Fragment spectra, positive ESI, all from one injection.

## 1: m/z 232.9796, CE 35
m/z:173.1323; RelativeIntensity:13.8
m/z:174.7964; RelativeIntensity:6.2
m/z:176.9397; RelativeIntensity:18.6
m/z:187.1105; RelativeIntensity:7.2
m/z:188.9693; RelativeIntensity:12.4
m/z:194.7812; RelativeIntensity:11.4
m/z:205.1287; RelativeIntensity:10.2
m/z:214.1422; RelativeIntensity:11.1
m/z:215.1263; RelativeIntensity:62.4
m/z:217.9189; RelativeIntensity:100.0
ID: Reads as inorganic or metal-containing ion. A better scan would help confirm this. The spectrum may be mixed. tR 491 s.

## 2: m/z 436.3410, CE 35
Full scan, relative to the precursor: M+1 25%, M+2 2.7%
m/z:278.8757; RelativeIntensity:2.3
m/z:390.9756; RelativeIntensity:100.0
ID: Ion formula probably C26H46NO4+. A better scan would help confirm this. Much of the strong signal is not assigned to this ion. tR 537 s.

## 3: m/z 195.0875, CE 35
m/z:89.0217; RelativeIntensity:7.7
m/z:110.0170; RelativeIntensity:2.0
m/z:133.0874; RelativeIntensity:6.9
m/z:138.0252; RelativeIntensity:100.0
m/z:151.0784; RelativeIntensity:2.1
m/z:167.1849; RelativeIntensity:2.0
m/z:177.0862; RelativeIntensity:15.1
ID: Ion formula probably C8H11N4O2+. Much of the strong signal is not assigned to this ion. tR 501 s.

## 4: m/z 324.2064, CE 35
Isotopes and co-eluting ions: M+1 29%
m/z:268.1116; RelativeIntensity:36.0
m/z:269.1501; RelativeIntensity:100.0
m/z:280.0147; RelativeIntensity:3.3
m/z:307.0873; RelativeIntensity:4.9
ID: Ion formula probably C20H26N3O+. tR 481 s.

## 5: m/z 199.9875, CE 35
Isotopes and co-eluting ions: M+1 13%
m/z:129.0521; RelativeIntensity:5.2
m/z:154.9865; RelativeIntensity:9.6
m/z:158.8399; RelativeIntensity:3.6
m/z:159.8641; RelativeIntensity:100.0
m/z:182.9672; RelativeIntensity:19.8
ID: Reads as inorganic or metal-containing ion. tR 522 s.

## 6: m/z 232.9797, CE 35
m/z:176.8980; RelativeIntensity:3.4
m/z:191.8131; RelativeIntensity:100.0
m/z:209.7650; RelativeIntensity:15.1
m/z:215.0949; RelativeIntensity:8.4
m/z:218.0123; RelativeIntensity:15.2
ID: Reads as inorganic or metal-containing ion. tR 538 s.

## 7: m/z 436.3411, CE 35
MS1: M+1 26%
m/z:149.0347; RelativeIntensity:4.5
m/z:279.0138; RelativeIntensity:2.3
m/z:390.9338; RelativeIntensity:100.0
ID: Ion formula probably C26H46NO4+. A better scan would help confirm this. Much of the strong signal is not assigned to this ion. tR 499 s.

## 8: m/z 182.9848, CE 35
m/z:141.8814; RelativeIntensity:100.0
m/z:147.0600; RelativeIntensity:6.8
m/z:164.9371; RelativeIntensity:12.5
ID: Reads as inorganic or metal-containing ion. The spectrum may be mixed. tR 540 s.

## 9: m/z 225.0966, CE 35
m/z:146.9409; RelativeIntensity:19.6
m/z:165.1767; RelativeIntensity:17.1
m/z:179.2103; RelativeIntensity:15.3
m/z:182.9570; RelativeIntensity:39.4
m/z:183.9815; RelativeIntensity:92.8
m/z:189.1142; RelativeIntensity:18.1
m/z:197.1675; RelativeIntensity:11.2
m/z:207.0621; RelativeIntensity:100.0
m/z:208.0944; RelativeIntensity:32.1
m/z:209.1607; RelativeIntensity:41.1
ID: Ion formula probably C8H17O7+. This ion alone may not settle the call. Much of the strong signal is not assigned to this ion. The spectrum may be mixed. tR 500 s.

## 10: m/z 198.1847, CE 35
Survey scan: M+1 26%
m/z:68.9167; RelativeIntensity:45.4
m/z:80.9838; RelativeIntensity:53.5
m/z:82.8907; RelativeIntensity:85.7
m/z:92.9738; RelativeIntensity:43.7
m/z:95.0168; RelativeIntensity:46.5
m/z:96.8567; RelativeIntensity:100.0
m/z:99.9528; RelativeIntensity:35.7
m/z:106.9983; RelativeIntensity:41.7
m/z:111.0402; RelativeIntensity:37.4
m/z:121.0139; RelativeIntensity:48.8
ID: Ion formula probably C12H24NO+. Much of the strong signal is not assigned to this ion. tR 537 s.

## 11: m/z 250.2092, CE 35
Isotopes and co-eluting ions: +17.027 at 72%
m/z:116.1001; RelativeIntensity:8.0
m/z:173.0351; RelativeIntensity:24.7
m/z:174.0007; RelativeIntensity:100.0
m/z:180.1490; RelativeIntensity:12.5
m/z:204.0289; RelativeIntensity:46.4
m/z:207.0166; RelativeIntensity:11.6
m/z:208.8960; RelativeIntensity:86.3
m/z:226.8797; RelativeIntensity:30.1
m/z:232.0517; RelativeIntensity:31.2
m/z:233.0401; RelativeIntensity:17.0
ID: Ion formula probably C13H29O4+. The selected precursor is its M+1 isotope peak. tR 489 s.

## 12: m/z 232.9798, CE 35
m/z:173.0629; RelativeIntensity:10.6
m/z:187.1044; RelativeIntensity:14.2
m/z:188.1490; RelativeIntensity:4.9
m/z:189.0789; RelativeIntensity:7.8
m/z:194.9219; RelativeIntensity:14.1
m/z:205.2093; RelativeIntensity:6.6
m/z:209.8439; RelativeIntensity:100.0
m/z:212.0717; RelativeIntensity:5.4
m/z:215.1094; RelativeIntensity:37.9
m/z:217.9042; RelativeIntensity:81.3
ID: Reads as inorganic or metal-containing ion. A better scan would help confirm this. tR 540 s.

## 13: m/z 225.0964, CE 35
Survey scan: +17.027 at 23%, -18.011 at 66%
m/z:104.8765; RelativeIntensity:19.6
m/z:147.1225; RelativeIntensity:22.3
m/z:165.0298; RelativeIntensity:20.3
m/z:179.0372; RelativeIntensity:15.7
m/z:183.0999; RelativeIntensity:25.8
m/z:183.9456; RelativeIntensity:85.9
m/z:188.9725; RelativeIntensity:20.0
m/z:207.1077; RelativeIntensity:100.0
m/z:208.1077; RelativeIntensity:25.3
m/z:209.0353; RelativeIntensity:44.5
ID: Ion formula probably C8H17O7+. This ion alone may not settle the call. Much of the strong signal is not assigned to this ion. tR 535 s.

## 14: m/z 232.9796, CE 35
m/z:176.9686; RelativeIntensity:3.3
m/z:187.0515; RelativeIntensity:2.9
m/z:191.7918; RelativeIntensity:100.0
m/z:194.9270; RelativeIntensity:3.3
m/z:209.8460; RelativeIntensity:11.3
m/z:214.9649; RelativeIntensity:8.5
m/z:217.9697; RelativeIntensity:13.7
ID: Reads as inorganic or metal-containing ion. A better scan would help confirm this. tR 488 s.

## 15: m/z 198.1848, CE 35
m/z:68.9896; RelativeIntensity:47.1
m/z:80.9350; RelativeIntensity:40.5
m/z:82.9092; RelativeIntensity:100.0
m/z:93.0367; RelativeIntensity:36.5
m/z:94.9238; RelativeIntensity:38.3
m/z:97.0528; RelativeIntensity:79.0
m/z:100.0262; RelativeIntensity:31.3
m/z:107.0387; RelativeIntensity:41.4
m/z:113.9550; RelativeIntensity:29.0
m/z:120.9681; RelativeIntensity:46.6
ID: Ion formula probably C12H24NO+. A better scan would help confirm this. Much of the strong signal is not assigned to this ion. The spectrum may be mixed. tR 506 s.

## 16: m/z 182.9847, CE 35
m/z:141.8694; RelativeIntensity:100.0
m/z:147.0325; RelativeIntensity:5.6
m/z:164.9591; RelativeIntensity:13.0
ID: Reads as inorganic or metal-containing ion. The spectrum may be mixed. tR 504 s.

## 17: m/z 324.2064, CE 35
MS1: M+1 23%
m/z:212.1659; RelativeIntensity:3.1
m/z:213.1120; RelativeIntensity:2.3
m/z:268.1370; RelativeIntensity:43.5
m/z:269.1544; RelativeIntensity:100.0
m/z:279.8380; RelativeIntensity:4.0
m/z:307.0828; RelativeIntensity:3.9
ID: Ion formula probably C20H26N3O+. tR 484 s.

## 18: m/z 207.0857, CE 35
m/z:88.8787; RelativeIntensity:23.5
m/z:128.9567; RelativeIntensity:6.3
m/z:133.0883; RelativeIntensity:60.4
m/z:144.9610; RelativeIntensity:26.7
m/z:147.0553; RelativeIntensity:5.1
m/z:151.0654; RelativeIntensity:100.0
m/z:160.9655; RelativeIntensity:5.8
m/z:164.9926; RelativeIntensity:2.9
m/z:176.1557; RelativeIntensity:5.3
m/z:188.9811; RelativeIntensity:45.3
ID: The ion is C8H15O6+. A better scan would help confirm this. Much of the strong signal is not assigned to this ion. The spectrum may be mixed. tR 524 s.

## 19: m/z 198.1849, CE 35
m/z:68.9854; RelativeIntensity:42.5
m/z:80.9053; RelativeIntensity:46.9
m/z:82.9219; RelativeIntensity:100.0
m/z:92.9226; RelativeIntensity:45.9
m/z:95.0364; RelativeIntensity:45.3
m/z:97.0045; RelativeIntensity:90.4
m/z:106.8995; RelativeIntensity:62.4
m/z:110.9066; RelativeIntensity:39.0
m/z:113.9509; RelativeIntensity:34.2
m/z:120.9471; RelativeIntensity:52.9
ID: Ion formula probably C12H24NO+. Much of the strong signal is not assigned to this ion. tR 503 s.

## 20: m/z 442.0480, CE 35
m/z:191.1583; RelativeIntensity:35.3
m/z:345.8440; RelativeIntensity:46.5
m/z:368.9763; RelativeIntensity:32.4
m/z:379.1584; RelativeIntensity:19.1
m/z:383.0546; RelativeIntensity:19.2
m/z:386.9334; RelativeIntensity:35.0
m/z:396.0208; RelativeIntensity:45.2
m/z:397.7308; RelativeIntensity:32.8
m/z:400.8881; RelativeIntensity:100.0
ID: Reads as inorganic or metal-containing ion. The spectrum may be mixed. tR 542 s.

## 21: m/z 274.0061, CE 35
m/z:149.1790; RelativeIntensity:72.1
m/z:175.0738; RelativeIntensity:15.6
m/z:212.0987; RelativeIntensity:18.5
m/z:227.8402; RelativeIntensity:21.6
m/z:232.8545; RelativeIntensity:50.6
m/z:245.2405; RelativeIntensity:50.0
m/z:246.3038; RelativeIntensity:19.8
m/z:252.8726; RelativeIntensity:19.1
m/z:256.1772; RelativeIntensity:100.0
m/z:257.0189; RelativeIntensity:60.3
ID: Unassigned. tR 478 s.

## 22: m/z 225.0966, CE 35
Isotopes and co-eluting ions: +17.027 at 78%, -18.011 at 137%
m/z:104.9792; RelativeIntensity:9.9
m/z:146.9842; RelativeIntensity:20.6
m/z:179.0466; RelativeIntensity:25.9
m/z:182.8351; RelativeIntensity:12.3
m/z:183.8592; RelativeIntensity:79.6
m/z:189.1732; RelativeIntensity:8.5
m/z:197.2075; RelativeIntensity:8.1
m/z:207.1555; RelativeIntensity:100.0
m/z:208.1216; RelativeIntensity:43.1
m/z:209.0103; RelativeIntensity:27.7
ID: Ion formula probably C8H17O7+. This ion alone may not settle the call. Much of the strong signal is not assigned to this ion. tR 503 s.

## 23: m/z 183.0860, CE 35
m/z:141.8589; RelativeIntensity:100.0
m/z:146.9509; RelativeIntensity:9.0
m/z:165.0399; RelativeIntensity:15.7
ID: The ion is C6H15O6+. A better scan would help confirm this. Much of the strong signal is not assigned to this ion. The spectrum may be mixed. tR 495 s.

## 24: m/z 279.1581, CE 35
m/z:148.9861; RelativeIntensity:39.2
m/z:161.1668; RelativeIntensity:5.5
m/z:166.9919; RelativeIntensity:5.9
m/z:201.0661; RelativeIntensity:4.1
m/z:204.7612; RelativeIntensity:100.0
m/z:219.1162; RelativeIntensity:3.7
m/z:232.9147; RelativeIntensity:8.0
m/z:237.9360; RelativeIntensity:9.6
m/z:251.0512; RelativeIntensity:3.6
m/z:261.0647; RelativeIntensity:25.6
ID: Ion formula probably C16H23O4+. A better scan would help confirm this. Much of the strong signal is not assigned to this ion. tR 514 s.

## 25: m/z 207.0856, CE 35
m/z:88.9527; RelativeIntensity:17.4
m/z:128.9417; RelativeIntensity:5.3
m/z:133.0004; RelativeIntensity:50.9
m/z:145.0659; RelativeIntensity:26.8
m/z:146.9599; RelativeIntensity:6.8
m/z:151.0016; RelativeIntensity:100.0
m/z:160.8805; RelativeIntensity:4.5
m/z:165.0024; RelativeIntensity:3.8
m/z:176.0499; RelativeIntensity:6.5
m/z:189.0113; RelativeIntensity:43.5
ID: The ion is C8H15O6+. A better scan would help confirm this. Much of the strong signal is not assigned to this ion. The spectrum may be mixed. tR 531 s.

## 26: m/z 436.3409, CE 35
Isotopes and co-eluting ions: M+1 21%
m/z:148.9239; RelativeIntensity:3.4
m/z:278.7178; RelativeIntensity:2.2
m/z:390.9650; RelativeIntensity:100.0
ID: Ion formula probably C26H46NO4+. A better scan would help confirm this. Much of the strong signal is not assigned to this ion. tR 497 s.

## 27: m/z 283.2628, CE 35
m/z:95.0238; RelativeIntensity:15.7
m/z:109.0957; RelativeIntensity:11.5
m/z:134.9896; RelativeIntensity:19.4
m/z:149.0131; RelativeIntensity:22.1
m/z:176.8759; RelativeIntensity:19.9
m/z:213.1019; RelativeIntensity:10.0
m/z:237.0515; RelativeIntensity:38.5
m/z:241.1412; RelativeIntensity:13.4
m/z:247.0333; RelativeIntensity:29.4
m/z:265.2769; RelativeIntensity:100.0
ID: Ion formula probably C18H35O2+. Much of the strong signal is not assigned to this ion. tR 486 s.

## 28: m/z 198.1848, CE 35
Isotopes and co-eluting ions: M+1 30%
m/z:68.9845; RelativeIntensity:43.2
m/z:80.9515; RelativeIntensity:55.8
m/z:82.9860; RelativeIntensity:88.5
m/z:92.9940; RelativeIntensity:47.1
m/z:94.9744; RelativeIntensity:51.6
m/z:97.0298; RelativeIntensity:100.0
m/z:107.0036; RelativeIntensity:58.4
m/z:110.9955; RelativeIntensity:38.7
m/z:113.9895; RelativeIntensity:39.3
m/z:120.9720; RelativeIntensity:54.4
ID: Ion formula probably C12H24NO+. Much of the strong signal is not assigned to this ion. tR 470 s.

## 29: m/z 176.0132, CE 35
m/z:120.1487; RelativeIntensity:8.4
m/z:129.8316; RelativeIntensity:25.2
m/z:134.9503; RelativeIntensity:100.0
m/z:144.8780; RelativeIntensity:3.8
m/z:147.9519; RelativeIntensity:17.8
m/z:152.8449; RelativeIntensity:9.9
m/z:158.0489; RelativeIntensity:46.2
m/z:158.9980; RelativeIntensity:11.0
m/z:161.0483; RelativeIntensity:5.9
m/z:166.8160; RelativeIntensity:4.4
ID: Reads as inorganic or metal-containing ion. The spectrum may be mixed. tR 487 s.

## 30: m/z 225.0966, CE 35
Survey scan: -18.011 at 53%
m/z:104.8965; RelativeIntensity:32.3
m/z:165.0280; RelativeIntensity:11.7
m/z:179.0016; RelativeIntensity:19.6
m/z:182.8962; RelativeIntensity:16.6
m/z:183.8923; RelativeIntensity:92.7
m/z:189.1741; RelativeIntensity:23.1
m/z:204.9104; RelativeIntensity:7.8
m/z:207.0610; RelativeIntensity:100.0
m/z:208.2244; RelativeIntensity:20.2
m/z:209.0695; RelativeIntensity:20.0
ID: Ion formula probably C8H17O7+. This ion alone may not settle the call. Much of the strong signal is not assigned to this ion. tR 538 s.

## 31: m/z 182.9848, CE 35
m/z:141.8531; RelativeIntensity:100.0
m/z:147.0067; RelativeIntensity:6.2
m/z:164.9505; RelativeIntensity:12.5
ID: Reads as inorganic or metal-containing ion. The spectrum may be mixed. tR 509 s.

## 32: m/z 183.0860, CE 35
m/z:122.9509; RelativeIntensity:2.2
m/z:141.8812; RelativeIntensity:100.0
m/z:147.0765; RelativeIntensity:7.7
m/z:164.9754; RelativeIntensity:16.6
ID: Ion formula probably C6H15O6+. Much of the strong signal is not assigned to this ion. The spectrum may be mixed. tR 493 s.

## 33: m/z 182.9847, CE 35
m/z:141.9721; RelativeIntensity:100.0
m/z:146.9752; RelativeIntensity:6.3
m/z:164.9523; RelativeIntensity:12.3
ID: Reads as inorganic or metal-containing ion. The spectrum may be mixed. tR 469 s.

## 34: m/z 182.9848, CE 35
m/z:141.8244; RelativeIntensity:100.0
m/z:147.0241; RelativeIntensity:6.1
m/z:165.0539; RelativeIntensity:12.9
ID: Reads as iron adduct ion (FeC5H7N2O2+). A better scan would help confirm this. The spectrum may be mixed. tR 472 s.

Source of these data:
Listed for the study as a whole: Petroselinum crispum, blank sample
MS platform: LTQ-FT (Thermo Fisher Scientific)
Run details: treatment: greenhouse grown, 34S labeled; organism: Petroselinum crispum; tissue: shoot; cultivar: Paramount
Data set: LC-MS analysis of parsley
